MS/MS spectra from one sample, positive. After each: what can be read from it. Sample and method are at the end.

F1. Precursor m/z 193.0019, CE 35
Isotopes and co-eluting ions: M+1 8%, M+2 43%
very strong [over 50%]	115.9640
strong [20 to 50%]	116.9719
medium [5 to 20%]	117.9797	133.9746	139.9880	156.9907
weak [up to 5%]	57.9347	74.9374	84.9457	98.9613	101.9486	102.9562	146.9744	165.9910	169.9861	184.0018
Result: Reads as inorganic or metal-containing ion. Confidence 0.80. It comes off at 271 s.

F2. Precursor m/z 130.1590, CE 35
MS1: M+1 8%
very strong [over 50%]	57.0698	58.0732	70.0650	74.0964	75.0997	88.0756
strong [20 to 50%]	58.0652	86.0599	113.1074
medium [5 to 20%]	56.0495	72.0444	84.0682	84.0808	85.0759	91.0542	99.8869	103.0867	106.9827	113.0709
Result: The ion is C8H20N+. Possibly formed in the source. Much of the strong signal is not assigned to this ion. It comes off at 271 s.

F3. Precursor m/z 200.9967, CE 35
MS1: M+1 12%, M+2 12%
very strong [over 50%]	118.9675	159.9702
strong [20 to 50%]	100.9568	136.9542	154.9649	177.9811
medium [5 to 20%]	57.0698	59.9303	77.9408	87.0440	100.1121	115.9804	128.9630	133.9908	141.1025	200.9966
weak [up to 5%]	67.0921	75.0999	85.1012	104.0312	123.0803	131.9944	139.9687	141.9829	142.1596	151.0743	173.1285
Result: Reads as inorganic or metal-containing ion. Confidence 0.80. It comes off at 272 s.

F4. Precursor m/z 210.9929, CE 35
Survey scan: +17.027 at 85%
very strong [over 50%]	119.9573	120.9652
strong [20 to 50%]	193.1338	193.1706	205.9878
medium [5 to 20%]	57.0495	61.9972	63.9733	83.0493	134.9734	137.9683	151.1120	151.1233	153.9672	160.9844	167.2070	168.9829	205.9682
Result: Reads as inorganic or metal-containing ion. Confidence 0.80. It comes off at 272 s.

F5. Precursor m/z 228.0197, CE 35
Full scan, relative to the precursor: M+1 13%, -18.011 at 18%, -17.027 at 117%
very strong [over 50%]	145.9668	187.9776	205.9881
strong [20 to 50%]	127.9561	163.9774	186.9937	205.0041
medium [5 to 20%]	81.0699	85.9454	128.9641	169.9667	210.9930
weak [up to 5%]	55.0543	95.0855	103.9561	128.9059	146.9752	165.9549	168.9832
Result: Reads as inorganic or metal-containing ion. Confidence 0.80. It comes off at 272 s.

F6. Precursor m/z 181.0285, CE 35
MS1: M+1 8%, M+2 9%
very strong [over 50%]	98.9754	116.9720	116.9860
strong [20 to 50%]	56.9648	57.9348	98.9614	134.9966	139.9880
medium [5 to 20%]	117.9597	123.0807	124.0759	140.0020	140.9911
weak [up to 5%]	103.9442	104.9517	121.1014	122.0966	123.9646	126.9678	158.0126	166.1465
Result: Reads as inorganic or metal-containing ion. Confidence 0.80. It comes off at 272 s.

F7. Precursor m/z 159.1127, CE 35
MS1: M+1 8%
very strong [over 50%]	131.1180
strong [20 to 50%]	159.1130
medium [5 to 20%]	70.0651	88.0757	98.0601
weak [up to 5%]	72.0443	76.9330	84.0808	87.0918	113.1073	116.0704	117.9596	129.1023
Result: Likely 4-(2-hydroxyethyl)piperazine-1-carbaldehyde, O=CN1CCN(CCO)CC1 (C7H14N2O2, [M+H]+). Confidence 0.73. It comes off at 273 s.
Structure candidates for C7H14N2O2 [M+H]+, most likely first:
- 73% 4-(2-hydroxyethyl)piperazine-1-carbaldehyde, O=CN1CCN(CCO)CC1
- 3% 1-(2-hydroxyethyl)-3-methylpiperazin-2-one, CC1NCCN(CCO)C1=O
- 24% other
Peak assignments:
- 70.0651 C4H8N+ (C3H7NO2 lost)
- 88.0757 C4H10NO+ (C3H5NO lost)
- 98.0601 C5H8NO+ (C2H7NO lost)
- 113.1073 C6H13N2+ (CH2O2 lost)
- 131.1180 C6H15N2O+ (CO lost)
- 159.1130 precursor

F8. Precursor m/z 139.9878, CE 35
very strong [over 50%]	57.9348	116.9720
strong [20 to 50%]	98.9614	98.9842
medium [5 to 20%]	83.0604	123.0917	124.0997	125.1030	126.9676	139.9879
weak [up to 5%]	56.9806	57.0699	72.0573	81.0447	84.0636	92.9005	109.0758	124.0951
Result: No formula scored well. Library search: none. The spectrum may be mixed. It comes off at 274 s.

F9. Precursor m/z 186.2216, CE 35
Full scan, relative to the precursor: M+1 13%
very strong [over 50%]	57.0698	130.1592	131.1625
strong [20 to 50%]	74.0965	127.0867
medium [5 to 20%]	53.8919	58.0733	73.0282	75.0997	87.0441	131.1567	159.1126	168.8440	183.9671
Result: The ion is C12H28N+. Much of the strong signal is not assigned to this ion. It comes off at 274 s.

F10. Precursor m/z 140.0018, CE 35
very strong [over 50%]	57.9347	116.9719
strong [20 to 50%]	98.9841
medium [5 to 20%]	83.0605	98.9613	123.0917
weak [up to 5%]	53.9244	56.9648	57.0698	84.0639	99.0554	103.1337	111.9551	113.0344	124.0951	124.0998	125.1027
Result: Reads as inorganic or metal-containing ion. Confidence 0.80. The spectrum may be mixed. It comes off at 274 s.

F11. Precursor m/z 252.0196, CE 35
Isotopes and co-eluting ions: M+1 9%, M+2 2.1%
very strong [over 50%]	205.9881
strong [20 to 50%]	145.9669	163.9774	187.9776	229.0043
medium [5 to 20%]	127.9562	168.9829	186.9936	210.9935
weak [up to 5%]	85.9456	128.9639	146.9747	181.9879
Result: Reads as inorganic or metal-containing ion. Confidence 0.80. It comes off at 275 s.

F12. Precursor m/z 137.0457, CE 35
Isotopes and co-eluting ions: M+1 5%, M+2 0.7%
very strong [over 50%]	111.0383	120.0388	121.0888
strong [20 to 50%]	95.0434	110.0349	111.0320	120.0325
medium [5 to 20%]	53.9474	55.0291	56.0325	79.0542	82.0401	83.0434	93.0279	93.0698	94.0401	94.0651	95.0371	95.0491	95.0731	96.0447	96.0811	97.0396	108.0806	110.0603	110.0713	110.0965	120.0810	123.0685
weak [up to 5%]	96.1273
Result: Likely formula C5H4N4O ([M+H]+, ion C5H5N4O+). Much of the strong signal is not assigned to this ion. It comes off at 275 s.

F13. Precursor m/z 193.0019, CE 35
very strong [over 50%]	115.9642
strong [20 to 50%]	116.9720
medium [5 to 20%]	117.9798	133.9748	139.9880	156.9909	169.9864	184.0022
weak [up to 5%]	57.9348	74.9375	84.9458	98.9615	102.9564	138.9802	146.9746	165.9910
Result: Reads as inorganic or metal-containing ion. Confidence 0.80. It comes off at 275 s.

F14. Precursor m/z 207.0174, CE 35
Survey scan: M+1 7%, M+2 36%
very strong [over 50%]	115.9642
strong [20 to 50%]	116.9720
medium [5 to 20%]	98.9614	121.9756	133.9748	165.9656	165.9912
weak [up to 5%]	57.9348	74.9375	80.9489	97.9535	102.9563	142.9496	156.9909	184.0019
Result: Reads as inorganic or metal-containing ion. Confidence 0.80. It comes off at 275 s.

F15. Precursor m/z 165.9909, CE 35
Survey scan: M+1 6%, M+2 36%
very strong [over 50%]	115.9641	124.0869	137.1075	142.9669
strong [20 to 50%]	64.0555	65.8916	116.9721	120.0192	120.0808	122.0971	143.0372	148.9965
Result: No formula scored well. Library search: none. It comes off at 276 s.

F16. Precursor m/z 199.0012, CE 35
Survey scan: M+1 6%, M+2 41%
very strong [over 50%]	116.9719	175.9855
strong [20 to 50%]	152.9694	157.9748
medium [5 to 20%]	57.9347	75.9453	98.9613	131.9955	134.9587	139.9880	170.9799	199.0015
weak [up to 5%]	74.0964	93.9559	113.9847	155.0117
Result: Reads as inorganic or metal-containing ion. Confidence 0.80. It comes off at 276 s.

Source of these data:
Source: Homo sapiens
MS platform: Thermo Orbitrap Fusion Lumos Tribrid
Clinical group: leukemia
Material: pre-infusion CD19 CAR-T cells
Method: HILIC positive mode
This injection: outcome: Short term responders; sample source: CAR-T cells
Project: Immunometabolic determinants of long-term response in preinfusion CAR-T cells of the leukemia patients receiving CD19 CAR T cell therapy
